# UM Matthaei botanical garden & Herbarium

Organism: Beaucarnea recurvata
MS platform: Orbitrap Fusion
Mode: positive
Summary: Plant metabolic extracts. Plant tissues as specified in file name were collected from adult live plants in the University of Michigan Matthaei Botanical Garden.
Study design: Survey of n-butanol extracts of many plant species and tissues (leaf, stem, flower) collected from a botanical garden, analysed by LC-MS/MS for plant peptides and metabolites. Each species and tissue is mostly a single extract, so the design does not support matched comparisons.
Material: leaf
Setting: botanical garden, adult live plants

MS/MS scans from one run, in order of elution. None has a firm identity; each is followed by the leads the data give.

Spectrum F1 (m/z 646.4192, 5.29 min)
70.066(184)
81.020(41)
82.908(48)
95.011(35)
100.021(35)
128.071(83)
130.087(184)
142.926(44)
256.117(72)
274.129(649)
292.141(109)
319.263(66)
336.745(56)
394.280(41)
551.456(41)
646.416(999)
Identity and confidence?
By mass alone: 130.087 C6H12NO2+, 128.071 C6H10NO2+, 70.066 C4H8N+. Possible markers: 70.066 (proline immonium). Formula: undetermined. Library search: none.

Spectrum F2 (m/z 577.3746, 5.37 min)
81.071(72) "C6H9+"
95.086(102) "C7H11+"
107.086(69) "C8H11+"
109.102(103) "C8H13+"
173.096(363) "C12H13O+"
175.113(73) "C12H15O+"
217.196(63) "C16H25+"
267.175(98) "C19H23O+"
269.190(586) "C19H25O+"
283.206(81) "C20H27O+"
295.207(123) "C21H27O+"
297.222(99) "C21H29O+"
323.238(117) "C23H31O+"
361.290(139)
379.299(999) "C27H39O+"
379.344(74)
397.312(93) "C27H41O2+"
559.364(116) "C33H51O7+ loss of H2O"
What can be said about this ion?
Likely formula C33H52O8 ([M+H]+, ion C33H53O8+).

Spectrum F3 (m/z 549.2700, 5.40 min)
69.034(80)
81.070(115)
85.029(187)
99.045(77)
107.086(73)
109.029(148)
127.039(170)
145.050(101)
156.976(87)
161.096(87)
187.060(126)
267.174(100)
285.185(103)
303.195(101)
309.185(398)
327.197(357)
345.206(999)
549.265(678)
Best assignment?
Candidate ion formulas, none certain: C29H41O10+ (score 0.78, explains 89%). Top candidate: [M+H]+ of C29H40O10. If C29H41O10+: main product ions: 345.206 C21H29O4+, 327.197 C21H27O3+, 309.185 C21H25O2+, 303.195 C19H27O3+, 285.185 C19H25O2+, 267.174 C19H23O+, 187.060 C8H11O5+, 161.096 C11H13O+, 145.050 C6H9O4+, 127.039 C6H7O3+, 109.029 C6H5O2+, 107.086 C8H11+, 99.045 C5H7O2+, 85.029 C4H5O2+, 81.070 C6H9+, 69.034 C4H5O+. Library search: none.

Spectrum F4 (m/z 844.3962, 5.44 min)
85.029(58) "C4H5O2+"
111.037(43)
111.044(58) "C6H7O2+"
124.044(47)
127.039(63) "C6H7O3+"
129.056(43) "C6H9O3+"
154.950(38)
205.071(95) "C8H13O6+"
309.187(105)
327.195(218) "C21H27O3+"
345.206(999) "C21H29O4+"
345.247(69)
413.933(44)
540.819(49)
648.437(46)
720.630(36)
Annotation?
Ion formula probably C40H62NO18+.

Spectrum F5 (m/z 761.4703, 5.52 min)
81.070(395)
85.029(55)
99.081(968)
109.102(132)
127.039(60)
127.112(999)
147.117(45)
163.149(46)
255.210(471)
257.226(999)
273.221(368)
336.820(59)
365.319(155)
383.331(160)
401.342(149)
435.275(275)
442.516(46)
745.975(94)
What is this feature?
By mass alone: 127.112 C8H15O+, 127.039 C6H7O3+, 109.102 C8H13+, 99.081 C6H11O+, 85.029 C4H5O2+, 81.070 C6H9+. Formula: undetermined. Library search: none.

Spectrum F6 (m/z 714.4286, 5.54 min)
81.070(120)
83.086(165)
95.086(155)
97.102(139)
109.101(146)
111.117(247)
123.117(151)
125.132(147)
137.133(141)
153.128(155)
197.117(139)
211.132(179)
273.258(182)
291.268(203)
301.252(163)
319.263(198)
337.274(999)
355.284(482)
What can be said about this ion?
By mass alone: 153.128 C10H17O+, 137.133 C10H17+, 125.132 C9H17+, 123.117 C9H15+, 111.117 C8H15+, 109.101 C8H13+, 97.102 C7H13+, 95.086 C7H11+, 83.086 C6H11+, 81.070 C6H9+. Candidate ion formulas, none certain: C33H64NO15+ (score 0.20, explains 100%). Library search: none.

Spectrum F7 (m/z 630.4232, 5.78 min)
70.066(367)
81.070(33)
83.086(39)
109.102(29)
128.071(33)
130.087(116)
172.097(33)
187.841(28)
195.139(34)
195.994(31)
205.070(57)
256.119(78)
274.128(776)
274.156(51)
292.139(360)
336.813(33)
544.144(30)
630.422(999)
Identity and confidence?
By mass alone: 130.087 C6H12NO2+, 70.066 C4H8N+. Possible markers: 70.066 (proline immonium). Candidate ion formulas, none certain: C33H60NO10+ (score 0.24, explains 86%). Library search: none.

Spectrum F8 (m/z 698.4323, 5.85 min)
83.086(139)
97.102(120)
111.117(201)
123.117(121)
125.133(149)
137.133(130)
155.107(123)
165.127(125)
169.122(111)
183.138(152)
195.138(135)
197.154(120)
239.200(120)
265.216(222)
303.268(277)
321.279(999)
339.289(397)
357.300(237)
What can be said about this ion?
Candidate ion formulas, none certain: C33H64NO14+ (score 0.63, explains 100%). Top candidate: [M+NH4]+ of C33H60O14. If C33H64NO14+: main product ions: 357.300 C21H41O4+, 339.289 C21H39O3+, 321.279 C21H37O2+, 303.268 C21H35O+, 265.216 C17H29O2+, 239.200 C15H27O2+, 197.154 C12H21O2+, 195.138 C12H19O2+, 183.138 C11H19O2+, 169.122 C10H17O2+, 165.127 C11H17O+, 155.107 C9H15O2+, 137.133 C10H17+, 125.133 C9H17+, 123.117 C9H15+, 111.117 C8H15+, 97.102 C7H13+, 83.086 C6H11+. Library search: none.

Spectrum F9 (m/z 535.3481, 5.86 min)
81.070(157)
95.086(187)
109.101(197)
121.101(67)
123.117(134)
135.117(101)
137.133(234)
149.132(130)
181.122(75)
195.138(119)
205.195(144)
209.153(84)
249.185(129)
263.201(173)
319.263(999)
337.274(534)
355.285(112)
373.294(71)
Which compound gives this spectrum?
Mass differences fit C6H12O6 to 355.285. By mass alone: 149.132 C11H17+, 137.133 C10H17+, 135.117 C10H15+, 123.117 C9H15+, 121.101 C9H13+, 109.101 C8H13+, 95.086 C7H11+, 81.070 C6H9+. Candidate ion formulas, none certain: C28H47N4O6+ (score 0.13, explains 100%). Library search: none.

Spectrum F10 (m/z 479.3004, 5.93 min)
69.071(269) "C5H9+"
97.065(123) "C6H9O+"
253.159(218) "C18H21O+"
255.175(225) "C18H23O+"
265.194(152)
271.170(332) "C18H23O2+"
281.153(149)
283.206(220) "C20H27O+"
289.178(132)
299.164(995)
311.201(169)
317.174(135) "C19H25O4+"
329.210(302) "C21H29O3+"
379.264(193) "C26H35O2+"
397.274(327) "C26H37O3+ loss of CH6O4"
425.269(999) "C27H37O4+ loss of 3 H2O"
443.279(726) "C27H39O5+ loss of 2 H2O"
479.301(215) "precursor"
Annotation?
Likely formula C27H42O7 ([M+H]+, ion C27H43O7+).

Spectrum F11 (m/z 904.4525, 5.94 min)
71.050(98) "C4H7O+"
83.050(90) "C5H7O+"
85.029(334) "C4H5O2+"
97.029(237) "C5H5O2+"
111.044(173) "C6H7O2+"
115.039(90) "C5H7O3+"
129.055(316) "C6H9O3+"
147.065(122) "C6H11O4+"
225.076(247) "C11H13O5+"
243.086(126) "C11H15O6+"
277.195(91) "C21H25+"
279.108(207) "C11H19O8+"
293.124(171) "C12H21O8+"
295.206(558) "C21H27O+"
313.216(999) "C21H29O2+"
331.226(618) "C21H31O3+"
336.770(87)
477.284(183) "C27H41O7+"
Identity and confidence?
Ion formula probably C43H70NO19+.

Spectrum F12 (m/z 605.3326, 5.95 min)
52.005(44)
81.071(63) "C6H9+"
85.029(160) "C4H5O2+"
85.994(53)
86.929(56)
218.878(56)
243.921(65)
263.780(56)
265.159(142) "C19H21O+"
283.168(71) "C19H23O2+"
285.186(67) "C19H25O2+"
377.806(62)
379.261(59)
407.258(76) "C27H35O3+"
425.268(999) "C27H37O4+"
587.323(92) "C33H47O9+ loss of H2O"
605.335(266) "precursor"
What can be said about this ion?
Ion formula probably C33H49O10+.

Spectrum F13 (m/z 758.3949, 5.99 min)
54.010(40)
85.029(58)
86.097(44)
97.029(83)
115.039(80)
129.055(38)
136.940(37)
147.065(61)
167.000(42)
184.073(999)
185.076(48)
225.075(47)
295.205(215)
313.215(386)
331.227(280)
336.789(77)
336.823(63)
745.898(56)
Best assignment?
By mass alone: 115.039 C5H7O3+, 97.029 C5H5O2+, 85.029 C4H5O2+. Formula: undetermined. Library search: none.

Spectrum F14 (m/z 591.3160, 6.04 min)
59.913(60)
73.029(79) "C3H5O2+"
114.904(65)
125.096(226) "C8H13O+"
149.097(101)
276.288(79)
279.137(82) "C19H19O2+"
285.184(113) "C19H25O2+"
329.137(70) "C19H21O5+"
411.286(105)
423.253(139) "C27H35O4+"
441.263(461) "C27H37O5+"
459.275(322) "C27H39O6+"
573.307(507) "C32H45O9+ loss of H2O"
591.318(999) "precursor"
Best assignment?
Ion formula probably C32H47O10+.

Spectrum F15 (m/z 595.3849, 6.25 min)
81.071(76) "C6H9+"
109.101(76) "C8H13+"
163.148(55) "C12H19+"
173.096(114) "C12H13O+"
191.106(89) "C12H15O2+"
219.210(57) "C16H27+"
267.175(68) "C19H23O+"
269.190(397) "C19H25O+"
283.206(62) "C20H27O+"
287.201(108) "C19H27O2+"
323.237(69) "C23H31O+"
361.290(130)
379.299(999)
397.310(476) "C27H41O2+"
415.321(187) "C27H43O3+"
433.334(127) "C27H45O4+"
559.363(249) "C33H51O7+ loss of 2 H2O"
577.374(68) "C33H53O8+ loss of H2O"
What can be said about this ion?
Likely formula C33H54O9 ([M+H]+, ion C33H55O9+). Class: Steroids and steroid derivatives.

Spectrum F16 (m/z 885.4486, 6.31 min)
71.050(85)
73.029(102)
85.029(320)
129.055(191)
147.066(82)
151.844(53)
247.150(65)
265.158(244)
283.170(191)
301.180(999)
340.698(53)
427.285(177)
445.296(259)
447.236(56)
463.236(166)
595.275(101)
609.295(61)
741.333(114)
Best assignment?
By mass alone: 129.055 C6H9O3+, 85.029 C4H5O2+, 71.050 C4H7O+. Formula: undetermined. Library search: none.

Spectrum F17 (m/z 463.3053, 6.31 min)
69.071(226) "C5H9+"
115.076(105) "C6H11O2+"
125.097(238) "C8H13O+"
175.112(292) "C12H15O+"
237.163(178) "C18H21+"
255.174(294) "C18H23O+"
265.159(395)
283.169(999)
285.184(157) "C19H25O2+"
295.206(117)
301.180(521) "C19H25O3+"
313.216(116) "C21H29O2+"
319.191(280) "C19H27O4+"
391.265(101) "C27H35O2+ loss of H8O4"
409.275(352) "C27H37O3+ loss of 3 H2O"
427.284(495) "C27H39O4+ loss of 2 H2O"
445.296(219) "C27H41O5+ loss of H2O"
463.305(420) "precursor"
What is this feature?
Composition C27H43O6+; not identified further.

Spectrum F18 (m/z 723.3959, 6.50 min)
71.050(286) "C4H7O+"
73.029(448) "C3H5O2+"
85.029(377) "C4H5O2+"
97.029(280) "C5H5O2+"
113.060(343) "C6H9O2+"
115.039(312) "C5H7O3+"
127.039(214) "C6H7O3+"
133.050(292) "C5H9O4+"
147.117(180) "C11H15+"
251.179(999) "C19H23+"
269.190(622) "C19H25O+"
281.226(612) "C21H29+"
299.237(269) "C21H31O+"
375.267(613) "C27H35O+"
393.279(959) "C27H37O2+"
411.291(383) "C27H39O3+"
555.332(147) "C33H47O7+"
687.376(204) "C38H55O11+ loss of 2 H2O"
Which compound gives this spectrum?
Likely formula C38H58O13 ([M+H]+, ion C38H59O13+).

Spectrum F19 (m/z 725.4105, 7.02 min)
69.071(605) "C5H9+"
73.029(469) "C3H5O2+"
85.029(579) "C4H5O2+"
97.029(388) "C5H5O2+"
115.039(414) "C5H7O3+"
115.076(595) "C6H11O2+"
127.040(271) "C6H7O3+"
133.050(333) "C5H9O4+"
145.050(236) "C6H9O4+"
145.102(219) "C11H13+"
147.117(225) "C11H15+"
251.179(983) "C19H23+"
269.190(552) "C19H25O+"
281.227(951) "C21H29+"
377.284(999) "C27H37O+"
395.295(979) "C27H39O2+"
413.304(333) "C27H41O3+"
689.388(897) "C38H57O11+ loss of 2 H2O"
What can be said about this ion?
Likely formula C38H60O13 ([M+H]+, ion C38H61O13+).

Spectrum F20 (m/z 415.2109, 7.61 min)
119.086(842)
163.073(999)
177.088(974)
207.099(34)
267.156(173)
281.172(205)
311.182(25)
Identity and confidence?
Likely formula C24H30O6 ([M+H]+, ion C24H31O6+). Some main peaks are unassigned, so the spectrum may be mixed.

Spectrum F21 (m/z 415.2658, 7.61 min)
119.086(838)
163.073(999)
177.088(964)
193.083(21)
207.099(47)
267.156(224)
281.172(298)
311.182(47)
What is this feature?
By mass alone: 119.086 C9H11+. Candidate ion formulas, none certain: C20H40NaO7+ (score 0.20, explains 100%). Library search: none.

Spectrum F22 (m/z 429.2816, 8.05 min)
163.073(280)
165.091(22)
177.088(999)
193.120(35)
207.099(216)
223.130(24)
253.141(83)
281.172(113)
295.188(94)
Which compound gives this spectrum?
Candidate ion formulas, none certain: C21H42NaO7+ (score 0.27, explains 94%). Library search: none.
